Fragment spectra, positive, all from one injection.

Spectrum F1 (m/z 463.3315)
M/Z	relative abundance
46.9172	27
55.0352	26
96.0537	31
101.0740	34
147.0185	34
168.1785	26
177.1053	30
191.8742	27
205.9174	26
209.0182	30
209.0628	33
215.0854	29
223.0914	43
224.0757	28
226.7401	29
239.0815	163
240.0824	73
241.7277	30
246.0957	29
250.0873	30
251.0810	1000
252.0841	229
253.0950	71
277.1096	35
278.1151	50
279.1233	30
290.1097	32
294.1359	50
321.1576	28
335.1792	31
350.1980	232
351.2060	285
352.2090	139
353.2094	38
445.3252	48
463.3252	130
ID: [M+H]+ of C30H42N2O2; a weak lead is 1,4-bis(octylamino)anthracene-9,10-dione, CCCCCCCCNc1ccc(NCCCCCCCC)c2c1C(=O)c1ccccc1C2=O or something close to it. Likely class: Anthracenes. Estimated probability 0.52. Retention time: 677 s.
Candidates for C30H42N2O2 [M+H]+, with the chance of each: 30% 1,4-bis(2-ethylhexylamino)anthracene-9,10-dione, CCCCC(CC)CNc1ccc(NCC(CC)CCCC)c2c1C(=O)c1ccccc1C2=O; 15% 1,4-bis(octylamino)anthracene-9,10-dione, CCCCCCCCNc1ccc(NCCCCCCCC)c2c1C(=O)c1ccccc1C2=O; 55% something else

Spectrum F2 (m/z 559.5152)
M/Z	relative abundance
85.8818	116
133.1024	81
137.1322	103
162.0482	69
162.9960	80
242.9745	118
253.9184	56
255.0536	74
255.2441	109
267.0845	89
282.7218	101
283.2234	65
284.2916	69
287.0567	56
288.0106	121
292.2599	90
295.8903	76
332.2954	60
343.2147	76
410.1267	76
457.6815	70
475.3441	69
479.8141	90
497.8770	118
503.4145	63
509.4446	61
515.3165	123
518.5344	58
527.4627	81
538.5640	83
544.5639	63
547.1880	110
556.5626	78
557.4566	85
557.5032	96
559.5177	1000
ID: Tentative composition C34H68N2NaO2+. Another ion of the same compound would help confirm this. Retention time: 678 s.

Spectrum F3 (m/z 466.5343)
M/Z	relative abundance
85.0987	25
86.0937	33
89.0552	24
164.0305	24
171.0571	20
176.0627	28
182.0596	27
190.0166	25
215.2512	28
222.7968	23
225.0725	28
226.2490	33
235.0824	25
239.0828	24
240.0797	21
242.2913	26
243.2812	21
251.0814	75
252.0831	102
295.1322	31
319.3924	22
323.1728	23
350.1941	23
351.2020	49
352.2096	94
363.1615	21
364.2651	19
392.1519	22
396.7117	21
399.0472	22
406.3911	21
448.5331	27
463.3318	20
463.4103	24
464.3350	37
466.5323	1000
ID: Tentative composition C32H68N+. Retention time: 681 s.

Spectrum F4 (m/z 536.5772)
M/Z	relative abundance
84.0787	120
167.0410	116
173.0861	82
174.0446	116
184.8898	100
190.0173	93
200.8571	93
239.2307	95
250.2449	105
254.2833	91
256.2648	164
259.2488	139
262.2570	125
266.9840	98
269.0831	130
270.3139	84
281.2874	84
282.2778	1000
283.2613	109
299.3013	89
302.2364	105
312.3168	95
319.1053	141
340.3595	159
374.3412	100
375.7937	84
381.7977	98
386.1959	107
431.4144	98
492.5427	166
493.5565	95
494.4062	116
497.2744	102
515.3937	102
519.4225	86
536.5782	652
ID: Tentative composition C36H74NO+. Retention time: 685 s.

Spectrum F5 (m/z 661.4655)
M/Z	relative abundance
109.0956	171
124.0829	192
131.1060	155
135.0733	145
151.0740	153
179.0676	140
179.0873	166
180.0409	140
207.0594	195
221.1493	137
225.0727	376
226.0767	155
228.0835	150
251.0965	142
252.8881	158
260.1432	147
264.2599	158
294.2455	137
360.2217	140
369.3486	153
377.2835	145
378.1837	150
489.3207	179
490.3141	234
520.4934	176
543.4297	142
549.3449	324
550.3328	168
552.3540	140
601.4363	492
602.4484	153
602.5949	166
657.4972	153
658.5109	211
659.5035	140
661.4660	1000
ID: Tentative composition C37H66NaO8+. Another ion of the same compound would help confirm this. Retention time: 686 s.

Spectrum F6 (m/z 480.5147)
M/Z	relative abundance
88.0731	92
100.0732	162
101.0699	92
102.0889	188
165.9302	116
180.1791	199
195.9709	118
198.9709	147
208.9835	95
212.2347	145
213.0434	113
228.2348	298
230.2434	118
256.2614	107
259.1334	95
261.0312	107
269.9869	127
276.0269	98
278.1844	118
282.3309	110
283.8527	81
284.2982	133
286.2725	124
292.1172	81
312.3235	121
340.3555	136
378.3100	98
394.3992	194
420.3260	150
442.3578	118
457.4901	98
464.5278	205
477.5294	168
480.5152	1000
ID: Tentative composition C32H66NO+. This scan alone may not settle the call. Much of the strong signal is not assigned to this ion. Retention time: 691 s.

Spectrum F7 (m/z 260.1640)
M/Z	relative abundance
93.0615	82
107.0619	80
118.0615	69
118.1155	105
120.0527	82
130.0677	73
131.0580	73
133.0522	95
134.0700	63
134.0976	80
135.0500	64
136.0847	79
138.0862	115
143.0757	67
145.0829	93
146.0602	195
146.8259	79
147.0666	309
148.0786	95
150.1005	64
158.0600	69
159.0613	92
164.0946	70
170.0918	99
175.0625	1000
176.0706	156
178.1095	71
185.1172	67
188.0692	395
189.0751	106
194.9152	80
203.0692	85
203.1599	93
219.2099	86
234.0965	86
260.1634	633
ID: Fragment formulas: 188.0692 C11H10NO2+, 176.0706 C10H10NO2+, 158.0600 C10H8NO+, 146.0602 C9H8NO+. Likely 2-heptyl-3-hydroxy-4(1H)-Quinolone, CCCCCCCc1nc2ccccc2c(O)c1O or a close isomer (C16H21NO2, [M+H]+). Estimated probability 0.75. Retention time: 699 s.
Candidates for C16H21NO2 [M+H]+, with the chance of each: 43% 2-heptyl-3-hydroxy-4(1H)-Quinolone, CCCCCCCc1nc2ccccc2c(O)c1O; 57% something else

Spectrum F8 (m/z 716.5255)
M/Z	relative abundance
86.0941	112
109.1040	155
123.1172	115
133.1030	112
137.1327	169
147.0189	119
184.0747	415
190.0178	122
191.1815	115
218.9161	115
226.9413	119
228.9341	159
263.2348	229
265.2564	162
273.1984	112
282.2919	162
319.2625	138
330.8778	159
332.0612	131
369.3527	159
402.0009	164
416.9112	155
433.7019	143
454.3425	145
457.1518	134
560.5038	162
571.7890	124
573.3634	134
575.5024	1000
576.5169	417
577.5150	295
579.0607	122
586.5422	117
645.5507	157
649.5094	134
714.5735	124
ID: Neutral losses: C2H8NO4P to 575.5024. Main product ions: 577.5150 C37H69O4+, 575.5024 C37H67O4+. Tentative composition C39H75NO8P+. Likely class: Glycerophospholipids. Estimated probability 0.58. Retention time: 704 s.

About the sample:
Species named by the depositors: Homo sapiens
MS platform: maXis
Preparation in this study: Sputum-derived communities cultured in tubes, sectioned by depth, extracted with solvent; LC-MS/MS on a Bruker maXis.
Material: sputum culture section
Study: 3D WinCF Tubes
